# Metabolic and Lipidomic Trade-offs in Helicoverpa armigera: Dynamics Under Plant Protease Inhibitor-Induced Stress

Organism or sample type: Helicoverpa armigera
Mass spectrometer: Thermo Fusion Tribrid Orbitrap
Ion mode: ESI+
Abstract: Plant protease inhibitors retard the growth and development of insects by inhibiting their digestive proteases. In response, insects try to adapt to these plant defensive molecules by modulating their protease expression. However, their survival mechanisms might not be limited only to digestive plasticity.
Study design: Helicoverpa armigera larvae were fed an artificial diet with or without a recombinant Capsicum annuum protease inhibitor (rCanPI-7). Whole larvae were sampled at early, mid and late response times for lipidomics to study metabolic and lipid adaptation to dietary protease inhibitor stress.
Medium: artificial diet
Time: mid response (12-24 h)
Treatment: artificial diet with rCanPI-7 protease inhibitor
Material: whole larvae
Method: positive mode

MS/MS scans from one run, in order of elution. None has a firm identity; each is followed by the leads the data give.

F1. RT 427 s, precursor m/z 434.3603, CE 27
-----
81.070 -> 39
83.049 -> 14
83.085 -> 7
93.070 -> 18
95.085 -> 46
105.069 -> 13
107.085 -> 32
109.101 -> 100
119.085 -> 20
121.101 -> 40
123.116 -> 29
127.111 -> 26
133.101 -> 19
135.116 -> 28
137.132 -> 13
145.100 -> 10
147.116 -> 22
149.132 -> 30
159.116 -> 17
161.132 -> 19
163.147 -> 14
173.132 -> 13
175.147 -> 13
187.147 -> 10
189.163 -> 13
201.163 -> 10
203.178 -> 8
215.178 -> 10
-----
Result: Fragment formulas: 121.101 C9H13+, 109.101 C8H13+, 95.085 C7H11+. Likely formula C27H44O3 ([M+NH4]+, ion C27H48NO3+). Likely class: Prenol lipids. Confidence 0.75.
Ranked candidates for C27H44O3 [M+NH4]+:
Secalciferol, C=C1CCC(O)CC1=CC=C1CCCC2(C)C1CCC2C(C)CCC(O)C(C)(C)O, p=11%
none of these, p=89%

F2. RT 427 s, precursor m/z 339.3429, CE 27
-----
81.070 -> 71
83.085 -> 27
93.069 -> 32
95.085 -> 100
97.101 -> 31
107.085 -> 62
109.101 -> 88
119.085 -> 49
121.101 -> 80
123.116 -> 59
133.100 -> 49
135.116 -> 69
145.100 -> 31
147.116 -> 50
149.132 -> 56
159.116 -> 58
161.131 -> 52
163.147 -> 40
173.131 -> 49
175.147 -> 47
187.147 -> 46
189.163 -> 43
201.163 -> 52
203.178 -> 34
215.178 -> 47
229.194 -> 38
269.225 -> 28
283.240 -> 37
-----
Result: Best ion formula, uncertain: C22H44NO+. What was isolated is the M+1 isotope of that ion. Confidence 0.70. The spectrum may be mixed.

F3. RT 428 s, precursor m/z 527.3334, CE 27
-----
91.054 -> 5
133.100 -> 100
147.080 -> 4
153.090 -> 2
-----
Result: Likely formula C32H46O6 ([M+H]+, ion C32H47O6+). Confidence 0.78.

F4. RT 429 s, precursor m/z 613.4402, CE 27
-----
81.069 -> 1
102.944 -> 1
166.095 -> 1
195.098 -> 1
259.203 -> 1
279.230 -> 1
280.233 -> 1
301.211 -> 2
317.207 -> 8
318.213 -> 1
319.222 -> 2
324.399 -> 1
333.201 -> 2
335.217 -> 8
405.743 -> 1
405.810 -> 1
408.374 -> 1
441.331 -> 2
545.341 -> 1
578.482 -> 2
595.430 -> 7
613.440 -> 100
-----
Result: Losses from the precursor: H2O to 595.430. Assigned ions: 595.430 C36H60NaO5+, 195.098 C9H16NaO3+, 81.069 C6H9+. Best ion formula, uncertain: C36H62NaO6+. Confidence 0.50.

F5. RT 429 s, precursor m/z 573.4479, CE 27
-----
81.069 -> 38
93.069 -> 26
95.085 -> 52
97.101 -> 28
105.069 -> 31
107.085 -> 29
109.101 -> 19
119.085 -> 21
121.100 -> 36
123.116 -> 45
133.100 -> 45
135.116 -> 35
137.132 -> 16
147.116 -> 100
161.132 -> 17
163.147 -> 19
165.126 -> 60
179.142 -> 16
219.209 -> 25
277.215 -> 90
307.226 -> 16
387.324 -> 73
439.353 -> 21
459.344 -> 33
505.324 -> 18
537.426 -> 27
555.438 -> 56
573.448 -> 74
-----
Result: Losses from the precursor: H2O to 555.438, 2 H2O to 537.426. Best ion formula, uncertain: C36H61O5+. This scan alone may not settle the call. Confidence 0.77.

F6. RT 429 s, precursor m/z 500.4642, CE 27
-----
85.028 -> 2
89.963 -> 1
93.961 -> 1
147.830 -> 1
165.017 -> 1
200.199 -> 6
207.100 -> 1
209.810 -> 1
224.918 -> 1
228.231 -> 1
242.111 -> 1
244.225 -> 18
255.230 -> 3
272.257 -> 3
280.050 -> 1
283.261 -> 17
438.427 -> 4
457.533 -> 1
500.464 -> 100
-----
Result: Peaks explained: 283.261 C18H35O2+, 244.225 C14H30NO2+. Likely formula C30H61NO4 ([M+H]+, ion C30H62NO4+). Confidence 0.72.
Ranked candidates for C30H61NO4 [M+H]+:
CCCCCCCCCCCCCCCC(=O)OCCN(CCCCCCCC)CCOCCO (in silico), p=20%
none of these, p=80%

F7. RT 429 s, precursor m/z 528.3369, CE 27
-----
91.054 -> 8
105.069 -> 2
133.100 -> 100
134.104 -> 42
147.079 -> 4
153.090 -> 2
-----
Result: Likely formula C32H46O6 ([M+H]+, ion C32H47O6+). What was isolated is the M+1 isotope of that ion. Confidence 0.73.

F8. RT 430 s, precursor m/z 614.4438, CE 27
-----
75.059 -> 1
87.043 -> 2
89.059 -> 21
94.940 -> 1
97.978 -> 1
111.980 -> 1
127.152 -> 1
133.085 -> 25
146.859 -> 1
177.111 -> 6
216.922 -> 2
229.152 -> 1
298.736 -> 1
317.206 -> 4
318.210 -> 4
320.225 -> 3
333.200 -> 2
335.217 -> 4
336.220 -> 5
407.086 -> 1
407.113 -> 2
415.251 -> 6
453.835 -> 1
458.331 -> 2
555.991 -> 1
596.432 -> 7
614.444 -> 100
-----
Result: Losses from the precursor: H2O to 596.432. The ion is C30H64NO11+. Likely class: Carboxylic acids and derivatives. This scan alone may not settle the call. Confidence 0.95.

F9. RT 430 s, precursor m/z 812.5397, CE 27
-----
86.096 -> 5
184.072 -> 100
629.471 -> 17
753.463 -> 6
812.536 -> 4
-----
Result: The ion is C44H79NO10P+. This scan alone may not settle the call. Confidence 0.95.

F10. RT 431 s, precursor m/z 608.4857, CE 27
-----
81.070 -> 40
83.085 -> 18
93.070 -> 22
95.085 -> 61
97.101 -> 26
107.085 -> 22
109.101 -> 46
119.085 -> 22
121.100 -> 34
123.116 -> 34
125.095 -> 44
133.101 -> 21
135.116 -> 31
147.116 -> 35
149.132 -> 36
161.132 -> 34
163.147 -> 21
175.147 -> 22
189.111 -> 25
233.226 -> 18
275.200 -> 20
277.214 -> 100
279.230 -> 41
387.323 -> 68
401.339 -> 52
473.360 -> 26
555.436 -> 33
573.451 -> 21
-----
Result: Losses from the precursor: H2O + NH3 to 573.451. Likely formula C36H62O6 ([M+NH4]+, ion C36H66NO6+). This scan alone may not settle the call. Confidence 0.77.

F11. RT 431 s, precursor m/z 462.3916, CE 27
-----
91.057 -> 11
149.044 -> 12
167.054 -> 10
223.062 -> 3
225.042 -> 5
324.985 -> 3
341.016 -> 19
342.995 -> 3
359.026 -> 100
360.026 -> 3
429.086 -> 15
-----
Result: Likely siloxane background ion. Confidence 0.95. The spectrum may be mixed.

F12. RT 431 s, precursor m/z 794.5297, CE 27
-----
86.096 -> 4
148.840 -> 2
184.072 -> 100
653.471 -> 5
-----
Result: Likely the lipid PC 36:6;O (C44H76NO9P, [M+H]+). Confidence 0.87.

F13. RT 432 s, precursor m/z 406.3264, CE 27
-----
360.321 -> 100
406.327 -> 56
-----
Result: Losses from the precursor: CH2O2 to 360.321. Likely formula C23H45NO3 ([M+Na]+, ion C23H45NNaO3+). Another ion of the same compound would help confirm this. Confidence 0.86.

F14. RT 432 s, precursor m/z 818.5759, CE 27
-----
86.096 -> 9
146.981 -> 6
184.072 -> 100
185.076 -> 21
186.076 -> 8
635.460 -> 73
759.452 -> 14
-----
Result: A weak lead: PC 36:3;O2, C44H82NO10P, [M+H]+. What was isolated is the M+2 isotope of that ion. Confidence 0.57. The spectrum may be mixed.

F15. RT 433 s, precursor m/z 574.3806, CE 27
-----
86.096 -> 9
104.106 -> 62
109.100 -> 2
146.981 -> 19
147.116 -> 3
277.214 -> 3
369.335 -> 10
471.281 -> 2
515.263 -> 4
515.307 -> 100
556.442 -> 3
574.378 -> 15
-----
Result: Losses from the precursor: C3H9N to 515.307. Fragment formulas: 515.307 C25H49NaO7P+, 104.106 C5H14NO+. Likely formula C28H58NO7P ([M+Na]+, ion C28H58NNaO7P+). Likely class: Glycerophospholipids. Confidence 0.93.

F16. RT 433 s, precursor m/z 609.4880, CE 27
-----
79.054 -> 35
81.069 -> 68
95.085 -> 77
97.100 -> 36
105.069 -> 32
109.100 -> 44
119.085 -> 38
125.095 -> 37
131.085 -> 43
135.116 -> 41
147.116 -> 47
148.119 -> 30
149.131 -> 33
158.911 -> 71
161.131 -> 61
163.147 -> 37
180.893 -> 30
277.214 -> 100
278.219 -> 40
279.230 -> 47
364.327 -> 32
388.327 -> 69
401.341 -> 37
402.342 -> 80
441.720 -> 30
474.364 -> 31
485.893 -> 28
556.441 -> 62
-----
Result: Best ion formula, uncertain: C36H66NO6+. What was isolated is the M+1 isotope of that ion. Confidence 0.56.

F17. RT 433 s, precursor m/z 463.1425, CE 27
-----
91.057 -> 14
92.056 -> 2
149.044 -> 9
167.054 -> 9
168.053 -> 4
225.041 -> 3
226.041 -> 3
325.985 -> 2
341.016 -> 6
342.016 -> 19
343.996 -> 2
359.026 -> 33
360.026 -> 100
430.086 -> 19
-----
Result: Likely siloxane background ion. This scan alone may not settle the call. Confidence 0.93. The spectrum may be mixed.

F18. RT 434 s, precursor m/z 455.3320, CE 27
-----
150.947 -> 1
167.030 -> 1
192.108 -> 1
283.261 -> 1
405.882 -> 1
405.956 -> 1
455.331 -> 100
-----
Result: Best ion formula, uncertain: C24H48NaO6+. Another ion of the same compound would help confirm this. The spectrum may be mixed.

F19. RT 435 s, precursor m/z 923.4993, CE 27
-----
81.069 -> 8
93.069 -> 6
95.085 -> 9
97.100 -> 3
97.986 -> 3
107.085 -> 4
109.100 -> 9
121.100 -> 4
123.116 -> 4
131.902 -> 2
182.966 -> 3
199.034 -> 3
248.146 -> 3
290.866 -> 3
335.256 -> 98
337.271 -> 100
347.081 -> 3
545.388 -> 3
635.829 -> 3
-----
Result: Main product ions: 337.271 C21H37O3+, 335.256 C21H35O3+, 109.100 C8H13+, 95.085 C7H11+, 93.069 C7H9+, 81.069 C6H9+. Likely formula C45H80O15P2 ([M+H]+, ion C45H81O15P2+). Likely class: Glycerophospholipids. Confidence 0.82.
Ranked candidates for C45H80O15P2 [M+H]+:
CCC=CC=CC=CCCCCCCCCCC(=O)OCC(O)COP(=O)(O)OCC(O)COP(=O)(O)OCC(O)COC(=O)CCCCCCCCC=CC=CCCCCC, p=30%
none of these, p=70%
